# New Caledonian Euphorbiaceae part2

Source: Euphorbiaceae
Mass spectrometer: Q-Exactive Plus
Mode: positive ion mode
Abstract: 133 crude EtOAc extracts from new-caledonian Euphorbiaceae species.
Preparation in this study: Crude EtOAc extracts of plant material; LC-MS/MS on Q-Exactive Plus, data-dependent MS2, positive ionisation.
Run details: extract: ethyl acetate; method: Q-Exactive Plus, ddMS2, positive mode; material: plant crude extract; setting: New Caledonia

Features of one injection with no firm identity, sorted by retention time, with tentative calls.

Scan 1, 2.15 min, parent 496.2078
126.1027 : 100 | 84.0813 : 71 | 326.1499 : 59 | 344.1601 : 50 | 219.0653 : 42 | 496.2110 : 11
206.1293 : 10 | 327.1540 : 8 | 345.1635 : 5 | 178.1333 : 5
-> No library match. Formula: undetermined. By mass alone: 126.1027 C6H12N3+, 84.0813 C5H10N+.

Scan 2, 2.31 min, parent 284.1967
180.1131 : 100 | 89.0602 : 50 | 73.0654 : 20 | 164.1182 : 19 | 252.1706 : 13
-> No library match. Formula: undetermined. By mass alone: 164.1182 C9H14N3+, 89.0602 C4H9O2+, 73.0654 C4H9O+.

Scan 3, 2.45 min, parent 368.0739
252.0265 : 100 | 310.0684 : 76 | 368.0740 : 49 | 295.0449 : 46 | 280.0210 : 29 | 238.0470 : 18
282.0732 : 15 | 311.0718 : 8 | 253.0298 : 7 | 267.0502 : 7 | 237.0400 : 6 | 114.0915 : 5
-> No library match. Formula: undetermined.

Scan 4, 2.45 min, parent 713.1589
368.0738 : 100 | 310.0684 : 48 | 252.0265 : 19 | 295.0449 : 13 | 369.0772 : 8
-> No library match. Formula: undetermined.

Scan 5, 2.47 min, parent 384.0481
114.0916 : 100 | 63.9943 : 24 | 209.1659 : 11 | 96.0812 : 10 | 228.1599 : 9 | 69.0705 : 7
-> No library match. Formula: undetermined. By mass alone: 114.0916 C6H12NO+, 96.0812 C6H10N+, 69.0705 C5H9+.

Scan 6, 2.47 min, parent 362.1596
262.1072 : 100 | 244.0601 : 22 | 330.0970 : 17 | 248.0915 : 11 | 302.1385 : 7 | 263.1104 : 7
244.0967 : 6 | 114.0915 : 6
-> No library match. Formula: undetermined. By mass alone: 114.0915 C6H12NO+.

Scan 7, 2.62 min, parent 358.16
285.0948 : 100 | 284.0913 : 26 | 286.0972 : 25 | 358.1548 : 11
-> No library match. Formula: undetermined.

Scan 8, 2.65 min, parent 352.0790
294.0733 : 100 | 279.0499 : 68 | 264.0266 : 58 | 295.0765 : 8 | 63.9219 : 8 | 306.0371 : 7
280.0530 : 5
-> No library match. Formula: undetermined.
